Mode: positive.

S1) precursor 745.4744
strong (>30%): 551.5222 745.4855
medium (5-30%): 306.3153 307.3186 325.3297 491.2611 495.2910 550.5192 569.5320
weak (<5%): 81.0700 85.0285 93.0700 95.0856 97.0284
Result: Small ions: 97.0284 C5H5O2+, 95.0856 C7H11+, 93.0700 C7H9+, 85.0285 C4H5O2+, 81.0700 C6H9+. No confident formula. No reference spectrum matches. Observed at 570 s.

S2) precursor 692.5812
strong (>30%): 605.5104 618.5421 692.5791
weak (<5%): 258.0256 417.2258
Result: Reads as inorganic or metal-containing ion. Observed at 582 s.

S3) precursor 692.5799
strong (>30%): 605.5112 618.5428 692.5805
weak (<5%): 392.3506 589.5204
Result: Ion formula probably C40H79NNaO6+. Another ion of the same compound would help confirm this. Observed at 599 s.

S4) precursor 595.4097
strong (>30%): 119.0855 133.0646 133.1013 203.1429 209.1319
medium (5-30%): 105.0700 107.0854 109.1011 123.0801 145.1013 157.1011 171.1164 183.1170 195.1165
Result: Small ions: 171.1164 C13H15+, 157.1011 C12H13+, 145.1013 C11H13+, 133.1013 C10H13+, 119.0855 C9H11+, 109.1011 C8H13+, 107.0854 C8H11+, 105.0700 C8H9+. Formula candidates: C36H55N2O5+ (score 0.09, explains 100%). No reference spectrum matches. Observed at 607 s.

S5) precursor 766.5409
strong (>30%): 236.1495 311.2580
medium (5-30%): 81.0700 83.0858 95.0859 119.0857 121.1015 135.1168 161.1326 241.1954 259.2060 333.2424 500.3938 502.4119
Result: C43H77NO8P+; most likely C43H76NO8P as [M+H]+. No structure assigned. This scan alone may not settle the call. Observed at 588 s.
Assigned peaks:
  333.2424 C21H33O3+
  311.2580 C19H35O3+
  259.2060 C18H27O+
  241.1954 C18H25+
  236.1495 C10H22NO5+
  161.1326 C12H17+
  135.1168 C10H15+
  121.1015 C9H13+
  119.0857 C9H11+
  95.0859 C7H11+
  83.0858 C6H11+
  81.0700 C6H9+

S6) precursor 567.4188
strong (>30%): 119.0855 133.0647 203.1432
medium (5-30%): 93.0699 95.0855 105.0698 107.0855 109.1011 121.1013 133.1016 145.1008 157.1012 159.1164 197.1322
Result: [M+H]+ of C40H54O2; a weak lead is 4'-hydroxyechinenone, CC(C=CC=C(C)C=CC1=C(C)C(=O)CCC1(C)C)=CC=CC=C(C)C=CC=C(C)C=CC1=C(C)C(O)CCC1(C)C or something close to it. Likely class: Prenol lipids. Observed at 586 s.
Assigned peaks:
  203.1432 C14H19O+
  197.1322 C15H17+
  159.1164 C12H15+
  157.1012 C12H13+
  145.1008 C11H13+
  133.1016 C10H13+
  133.0647 C9H9O+
  121.1013 C9H13+
  119.0855 C9H11+
  109.1011 C8H13+
  107.0855 C8H11+
  105.0698 C8H9+
  95.0855 C7H11+
  93.0699 C7H9+
Chance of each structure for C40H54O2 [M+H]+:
  3'-Hydroxyechinenone, CC(C=CC=C(C)C=CC1=C(C)CC(O)CC1(C)C)=CC=CC=C(C)C=CC=C(C)C=CC1=C(C)C(=O)CCC1(C)C 0.17
  4'-hydroxyechinenone, CC(C=CC=C(C)C=CC1=C(C)C(=O)CCC1(C)C)=CC=CC=C(C)C=CC=C(C)C=CC1=C(C)C(O)CCC1(C)C 0.10
  CC(C=CC=C(C)C=CC1=C(C)C(=O)CCC1(C)C)=CC=CC=C(C)C=CC=C(C)C=CC1=C(C)CCC(O)C1(C)C 0.04
  not listed 0.69

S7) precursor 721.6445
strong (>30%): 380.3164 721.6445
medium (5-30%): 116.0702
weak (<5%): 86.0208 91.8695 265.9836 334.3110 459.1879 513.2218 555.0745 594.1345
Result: Small ions: 116.0702 C5H10NO2+. Formula candidates: C44H85N2O5+ (score 0.08, explains 51%). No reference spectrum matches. Observed at 570 s.

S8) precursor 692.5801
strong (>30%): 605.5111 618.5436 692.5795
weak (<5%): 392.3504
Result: Formula candidates: C42H78NO6+ (score 0.14, explains 87%). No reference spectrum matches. Observed at 593 s.

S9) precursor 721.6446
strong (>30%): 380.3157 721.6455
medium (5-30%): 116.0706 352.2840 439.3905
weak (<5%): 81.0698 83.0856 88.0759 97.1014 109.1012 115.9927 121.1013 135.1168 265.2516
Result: Formula candidates: C44H85N2O5+ (score 0.53, explains 92%). Under C44H85N2O5+: fragment formulas: 439.3905 C26H51N2O3+, 380.3157 C23H42NO3+, 352.2840 C21H38NO3+, 265.2516 C18H33O+, 135.1168 C10H15+, 121.1013 C9H13+, 116.0706 C5H10NO2+, 109.1012 C8H13+, 97.1014 C7H13+, 88.0759 C4H10NO+, 83.0856 C6H11+, 81.0698 C6H9+. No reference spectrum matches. Observed at 563 s.

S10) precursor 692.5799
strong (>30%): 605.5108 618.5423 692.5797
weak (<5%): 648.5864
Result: Formula candidates: C40H79NNaO6+ (score 0.09, explains 88%). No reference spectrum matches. Observed at 605 s.

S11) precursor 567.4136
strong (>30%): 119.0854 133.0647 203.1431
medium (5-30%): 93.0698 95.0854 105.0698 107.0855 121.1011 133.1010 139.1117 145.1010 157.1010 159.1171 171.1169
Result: Small ions: 171.1169 C13H15+, 159.1171 C12H15+, 157.1010 C12H13+, 145.1010 C11H13+, 139.1117 C9H15O+, 133.1010 C10H13+, 121.1011 C9H13+, 119.0854 C9H11+, 107.0855 C8H11+, 105.0698 C8H9+, 95.0854 C7H11+, 93.0698 C7H9+. Formula candidates: C28H60N2O7P+ (score 0.14, explains 100%). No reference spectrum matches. Observed at 575 s.

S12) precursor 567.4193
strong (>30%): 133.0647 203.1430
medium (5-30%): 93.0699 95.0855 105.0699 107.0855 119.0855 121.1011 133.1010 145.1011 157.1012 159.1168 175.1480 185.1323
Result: [M+H]+ of C40H54O2; a weak lead is 4'-hydroxyechinenone, CC(C=CC=C(C)C=CC1=C(C)C(=O)CCC1(C)C)=CC=CC=C(C)C=CC=C(C)C=CC1=C(C)C(O)CCC1(C)C or something close to it. Likely class: Prenol lipids. Observed at 572 s.
Assigned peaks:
  203.1430 C14H19O+
  185.1323 C14H17+
  175.1480 C13H19+
  159.1168 C12H15+
  157.1012 C12H13+
  145.1011 C11H13+
  133.1010 C10H13+
  133.0647 C9H9O+
  121.1011 C9H13+
  119.0855 C9H11+
  107.0855 C8H11+
  105.0699 C8H9+
  95.0855 C7H11+
  93.0699 C7H9+
Chance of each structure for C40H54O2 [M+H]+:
  3'-Hydroxyechinenone, CC(C=CC=C(C)C=CC1=C(C)CC(O)CC1(C)C)=CC=CC=C(C)C=CC=C(C)C=CC1=C(C)C(=O)CCC1(C)C 0.17
  4'-hydroxyechinenone, CC(C=CC=C(C)C=CC1=C(C)C(=O)CCC1(C)C)=CC=CC=C(C)C=CC=C(C)C=CC1=C(C)C(O)CCC1(C)C 0.10
  CC(C=CC=C(C)C=CC1=C(C)C(=O)CCC1(C)C)=CC=CC=C(C)C=CC=C(C)C=CC1=C(C)CCC(O)C1(C)C 0.04
  not listed 0.69

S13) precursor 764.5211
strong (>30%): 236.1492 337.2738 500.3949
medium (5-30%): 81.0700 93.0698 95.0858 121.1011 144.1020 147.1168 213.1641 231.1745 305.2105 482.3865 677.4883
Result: Small ions: 147.1168 C11H15+, 144.1020 C7H14NO2+, 121.1011 C9H13+, 95.0858 C7H11+, 93.0698 C7H9+, 81.0700 C6H9+. No confident formula. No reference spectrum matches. Observed at 563 s.

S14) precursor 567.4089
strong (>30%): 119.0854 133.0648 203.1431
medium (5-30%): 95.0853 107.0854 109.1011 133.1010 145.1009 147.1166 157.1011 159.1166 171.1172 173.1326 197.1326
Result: Small ions: 173.1326 C13H17+, 171.1172 C13H15+, 159.1166 C12H15+, 157.1011 C12H13+, 147.1166 C11H15+, 145.1009 C11H13+, 133.1010 C10H13+, 119.0854 C9H11+, 109.1011 C8H13+, 107.0854 C8H11+, 95.0853 C7H11+. Formula candidates: C29H59O10+ (score 0.11, explains 100%); C33H59O5S+ (score 0.10, explains 100%). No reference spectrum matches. Observed at 576 s.

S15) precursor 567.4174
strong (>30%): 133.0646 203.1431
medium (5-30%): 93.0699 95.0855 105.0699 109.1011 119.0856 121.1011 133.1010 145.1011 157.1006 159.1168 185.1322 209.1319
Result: [M+H]+ of C40H54O2; a weak lead is 4'-hydroxyechinenone, CC(C=CC=C(C)C=CC1=C(C)C(=O)CCC1(C)C)=CC=CC=C(C)C=CC=C(C)C=CC1=C(C)C(O)CCC1(C)C or something close to it. Likely class: Prenol lipids. Observed at 591 s.
Assigned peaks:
  209.1319 C16H17+
  203.1431 C14H19O+
  185.1322 C14H17+
  159.1168 C12H15+
  157.1006 C12H13+
  145.1011 C11H13+
  133.1010 C10H13+
  133.0646 C9H9O+
  121.1011 C9H13+
  119.0856 C9H11+
  109.1011 C8H13+
  105.0699 C8H9+
  95.0855 C7H11+
  93.0699 C7H9+
Chance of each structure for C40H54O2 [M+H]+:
  3'-Hydroxyechinenone, CC(C=CC=C(C)C=CC1=C(C)CC(O)CC1(C)C)=CC=CC=C(C)C=CC=C(C)C=CC1=C(C)C(=O)CCC1(C)C 0.17
  4'-hydroxyechinenone, CC(C=CC=C(C)C=CC1=C(C)C(=O)CCC1(C)C)=CC=CC=C(C)C=CC=C(C)C=CC1=C(C)C(O)CCC1(C)C 0.10
  CC(C=CC=C(C)C=CC1=C(C)C(=O)CCC1(C)C)=CC=CC=C(C)C=CC=C(C)C=CC1=C(C)CCC(O)C1(C)C 0.04
  not listed 0.69

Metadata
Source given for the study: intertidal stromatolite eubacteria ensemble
MS platform: Q Exactive
Preparation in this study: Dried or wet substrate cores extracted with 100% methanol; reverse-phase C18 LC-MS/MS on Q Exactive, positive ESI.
Core depth: bottom
Time: day 1
Method: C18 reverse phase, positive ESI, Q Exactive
Material: stromatolite substrate core
Extract: methanol (100%)
Setting: Lower of pool
Data set: South African (Nov 2018) and San Diego (Jan 2019) stromatolites tissue/substrate only ESI+
Repository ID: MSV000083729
